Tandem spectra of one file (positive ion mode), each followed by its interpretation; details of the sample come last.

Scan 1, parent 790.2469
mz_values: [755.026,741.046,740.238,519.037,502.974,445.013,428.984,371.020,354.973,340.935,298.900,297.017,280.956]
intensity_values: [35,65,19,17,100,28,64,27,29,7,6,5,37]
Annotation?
Likely siloxane background ion. A better scan would help confirm this. Estimated probability 0.93. tR 17.0 min.

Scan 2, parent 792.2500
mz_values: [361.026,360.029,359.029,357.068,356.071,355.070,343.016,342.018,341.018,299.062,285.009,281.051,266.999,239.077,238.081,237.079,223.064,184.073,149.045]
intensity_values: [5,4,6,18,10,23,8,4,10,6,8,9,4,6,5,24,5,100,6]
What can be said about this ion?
Likely siloxane background ion. A better scan would help confirm this. Estimated probability 0.93. tR 17.0 min.

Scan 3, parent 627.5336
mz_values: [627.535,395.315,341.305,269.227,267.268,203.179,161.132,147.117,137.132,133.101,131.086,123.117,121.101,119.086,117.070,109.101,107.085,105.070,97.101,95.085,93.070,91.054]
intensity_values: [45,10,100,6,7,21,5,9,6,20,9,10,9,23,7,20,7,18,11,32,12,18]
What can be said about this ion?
Tentative composition C41H71O4+. tR 17.0 min.
Fragment ions: 627.535 precursor; 395.315 C24H43O4+; 341.305 C21H41O3+; 269.227 C20H29+; 267.268 C18H35O+; 203.179 C15H23+; 161.132 C12H17+; 147.117 C11H15+; 137.132 C10H17+; 133.101 C10H13+; 131.086 C10H11+; 123.117 C9H15+; 121.101 C9H13+; 119.086 C9H11+; 117.070 C9H9+; 109.101 C8H13+; 107.085 C8H11+; 105.070 C8H9+; 97.101 C7H13+; 95.085 C7H11+; 93.070 C7H9+; 91.054 C7H7+

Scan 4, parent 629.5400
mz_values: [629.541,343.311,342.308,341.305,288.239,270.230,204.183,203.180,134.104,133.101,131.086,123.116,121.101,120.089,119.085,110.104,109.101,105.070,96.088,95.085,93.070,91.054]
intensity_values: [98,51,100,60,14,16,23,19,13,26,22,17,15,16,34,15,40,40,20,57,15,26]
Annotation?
Tentative composition C41H71O4+. Likely class: Glycerolipids. The selected precursor is its M+2 isotope peak. Estimated probability 0.83. tR 17.1 min.

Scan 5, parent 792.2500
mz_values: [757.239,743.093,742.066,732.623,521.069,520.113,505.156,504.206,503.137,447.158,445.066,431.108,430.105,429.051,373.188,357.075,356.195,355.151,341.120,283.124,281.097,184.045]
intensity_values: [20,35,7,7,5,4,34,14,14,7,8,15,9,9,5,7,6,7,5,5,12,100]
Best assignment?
Likely siloxane background ion. A better scan would help confirm this. Estimated probability 0.93. tR 17.2 min.

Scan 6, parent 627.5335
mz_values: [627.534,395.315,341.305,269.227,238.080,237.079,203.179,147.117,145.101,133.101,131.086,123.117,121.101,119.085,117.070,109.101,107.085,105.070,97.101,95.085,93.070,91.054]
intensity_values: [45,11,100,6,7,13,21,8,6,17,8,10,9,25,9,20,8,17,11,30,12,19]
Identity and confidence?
Tentative composition C41H71O4+. tR 17.2 min.
Fragment ions: 627.534 precursor; 395.315 C24H43O4+; 341.305 C21H41O3+; 269.227 C20H29+; 203.179 C15H23+; 147.117 C11H15+; 145.101 C11H13+; 133.101 C10H13+; 131.086 C10H11+; 123.117 C9H15+; 121.101 C9H13+; 119.085 C9H11+; 117.070 C9H9+; 109.101 C8H13+; 107.085 C8H11+; 105.070 C8H9+; 97.101 C7H13+; 95.085 C7H11+; 93.070 C7H9+; 91.054 C7H7+

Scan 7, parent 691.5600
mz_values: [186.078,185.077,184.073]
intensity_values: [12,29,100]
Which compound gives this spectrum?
Likely inorganic or metal-containing ion. A better scan would help confirm this. Estimated probability 0.60. tR 17.2 min.

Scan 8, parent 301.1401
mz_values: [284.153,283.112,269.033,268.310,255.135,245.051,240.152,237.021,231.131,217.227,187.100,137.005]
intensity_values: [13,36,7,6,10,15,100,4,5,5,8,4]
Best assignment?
Composition C16H22NaO4+; not identified further. Another ion of the same compound would help confirm this. Much of the strong signal is not assigned to this ion. tR 17.4 min.

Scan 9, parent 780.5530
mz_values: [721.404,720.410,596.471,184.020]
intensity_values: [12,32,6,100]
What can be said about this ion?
Tentative composition C44H79NO8P+. A better scan would help confirm this. tR 17.5 min.

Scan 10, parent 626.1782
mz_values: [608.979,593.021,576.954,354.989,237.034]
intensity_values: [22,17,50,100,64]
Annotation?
Likely siloxane background ion. A better scan would help confirm this. Estimated probability 0.93. tR 17.5 min.

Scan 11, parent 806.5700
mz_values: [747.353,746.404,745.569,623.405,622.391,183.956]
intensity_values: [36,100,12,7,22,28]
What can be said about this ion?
Tentative composition C46H81NO8P+. A better scan would help confirm this. Much of the strong signal is not assigned to this ion. tR 17.6 min.

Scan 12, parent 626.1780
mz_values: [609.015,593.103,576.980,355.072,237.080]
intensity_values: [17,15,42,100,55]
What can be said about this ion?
Likely siloxane background ion. A better scan would help confirm this. Estimated probability 0.93. tR 17.7 min.

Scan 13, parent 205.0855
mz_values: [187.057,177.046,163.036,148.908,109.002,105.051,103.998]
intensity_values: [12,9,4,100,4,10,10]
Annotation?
Tentative composition C12H13O3+. A better scan would help confirm this. Much of the strong signal is not assigned to this ion. tR 17.7 min.

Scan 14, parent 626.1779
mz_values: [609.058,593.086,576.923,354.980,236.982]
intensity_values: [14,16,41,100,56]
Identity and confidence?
Likely siloxane background ion. A better scan would help confirm this. Estimated probability 0.93. tR 17.8 min.

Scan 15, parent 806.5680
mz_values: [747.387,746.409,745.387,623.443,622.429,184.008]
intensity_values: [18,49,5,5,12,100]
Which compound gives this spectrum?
Tentative composition C46H81NO8P+. Estimated probability 0.67. tR 17.8 min.
Fragment ions: 623.443 C36H64O6P+

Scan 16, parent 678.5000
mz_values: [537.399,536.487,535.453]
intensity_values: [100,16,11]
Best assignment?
Tentative composition C44H69ClNO2+. A better scan would help confirm this. Much of the strong signal is not assigned to this ion. tR 18.0 min.

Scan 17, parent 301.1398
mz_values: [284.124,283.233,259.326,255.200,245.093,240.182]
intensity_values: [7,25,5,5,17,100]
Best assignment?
Tentative composition C16H22NaO4+. A better scan would help confirm this. Much of the strong signal is not assigned to this ion. tR 18.0 min.

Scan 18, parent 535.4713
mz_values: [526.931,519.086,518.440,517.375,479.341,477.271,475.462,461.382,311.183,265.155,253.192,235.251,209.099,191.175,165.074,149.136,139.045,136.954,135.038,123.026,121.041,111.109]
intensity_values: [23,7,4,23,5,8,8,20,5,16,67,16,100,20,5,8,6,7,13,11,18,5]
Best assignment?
Composition C34H63O4+; not identified further. A better scan would help confirm this. Much of the strong signal is not assigned to this ion. tR 18.1 min.

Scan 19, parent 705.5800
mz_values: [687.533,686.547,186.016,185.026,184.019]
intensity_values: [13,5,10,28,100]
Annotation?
Tentative composition C40H82O7P+. A better scan would help confirm this. Much of the strong signal is not assigned to this ion. tR 18.2 min.

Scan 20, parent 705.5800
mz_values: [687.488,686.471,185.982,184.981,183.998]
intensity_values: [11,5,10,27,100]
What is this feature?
Tentative composition C40H82O7P+. A better scan would help confirm this. Much of the strong signal is not assigned to this ion. tR 18.3 min.

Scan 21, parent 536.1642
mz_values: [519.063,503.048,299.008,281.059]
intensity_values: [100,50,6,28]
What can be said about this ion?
Likely siloxane background ion. A better scan would help confirm this. Estimated probability 0.93. tR 18.4 min.

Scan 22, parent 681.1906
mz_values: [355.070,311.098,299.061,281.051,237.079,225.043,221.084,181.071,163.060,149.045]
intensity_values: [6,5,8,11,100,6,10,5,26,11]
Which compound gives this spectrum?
Candidate ion formulas, none certain: C33H33N2O14+ 0.19. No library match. tR 18.4 min.

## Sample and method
Mass spectrometer: LTQ Velos ETD
Study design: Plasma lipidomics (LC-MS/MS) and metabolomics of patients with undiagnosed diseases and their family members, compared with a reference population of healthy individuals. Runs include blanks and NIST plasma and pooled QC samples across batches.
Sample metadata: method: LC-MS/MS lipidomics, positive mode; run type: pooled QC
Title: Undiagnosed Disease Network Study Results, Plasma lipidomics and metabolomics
